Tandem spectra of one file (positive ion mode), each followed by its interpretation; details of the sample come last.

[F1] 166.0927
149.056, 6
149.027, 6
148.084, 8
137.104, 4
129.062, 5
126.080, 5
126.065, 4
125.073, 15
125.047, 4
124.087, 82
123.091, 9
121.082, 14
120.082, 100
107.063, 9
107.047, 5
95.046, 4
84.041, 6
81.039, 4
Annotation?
Not annotated. Eluted at 724 s.

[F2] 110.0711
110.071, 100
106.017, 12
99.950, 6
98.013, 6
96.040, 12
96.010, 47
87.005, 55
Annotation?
Best ion formula, uncertain: C5H8N3+. A better scan would help confirm this. Some main peaks are unassigned, so the spectrum may be mixed. Eluted at 719 s.

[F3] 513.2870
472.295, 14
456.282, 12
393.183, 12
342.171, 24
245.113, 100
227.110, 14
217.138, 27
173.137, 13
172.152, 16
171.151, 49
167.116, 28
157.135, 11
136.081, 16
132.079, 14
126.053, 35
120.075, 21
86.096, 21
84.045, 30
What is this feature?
Fragments with one fitting formula: 157.135 C8H17N2O+, 86.096 C5H12N+, 84.045 C4H6NO+. Eluted at 678 s.

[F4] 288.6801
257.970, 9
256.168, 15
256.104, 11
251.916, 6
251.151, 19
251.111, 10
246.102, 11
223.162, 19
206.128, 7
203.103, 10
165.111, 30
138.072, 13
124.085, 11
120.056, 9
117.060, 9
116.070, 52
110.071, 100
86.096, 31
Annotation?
Fragments with one fitting formula: 86.096 C5H12N+. Eluted at 725 s.

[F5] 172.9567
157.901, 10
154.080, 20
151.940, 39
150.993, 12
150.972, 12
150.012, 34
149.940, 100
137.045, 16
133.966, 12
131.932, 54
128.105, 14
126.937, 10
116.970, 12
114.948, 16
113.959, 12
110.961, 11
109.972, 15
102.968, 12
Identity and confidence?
Reads as inorganic or metal-containing ion. A better scan would help confirm this. Eluted at 760 s.

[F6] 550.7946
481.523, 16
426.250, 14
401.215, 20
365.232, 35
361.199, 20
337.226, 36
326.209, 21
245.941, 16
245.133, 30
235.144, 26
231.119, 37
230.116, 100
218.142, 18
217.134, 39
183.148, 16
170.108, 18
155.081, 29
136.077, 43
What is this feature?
Unassigned. Eluted at 676 s.

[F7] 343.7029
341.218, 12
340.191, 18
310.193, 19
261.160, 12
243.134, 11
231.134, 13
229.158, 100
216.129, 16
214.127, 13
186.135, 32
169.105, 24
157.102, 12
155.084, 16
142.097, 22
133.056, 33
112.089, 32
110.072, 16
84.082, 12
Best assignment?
Fragments with one fitting formula: 142.097 C6H12N3O+. Eluted at 674 s.

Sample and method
Instrument: maXis 4G
Run type: blank
Method: direct injection, maXis 4G
Dataset: AMG Bloom Attack untreated supernatant
Accession: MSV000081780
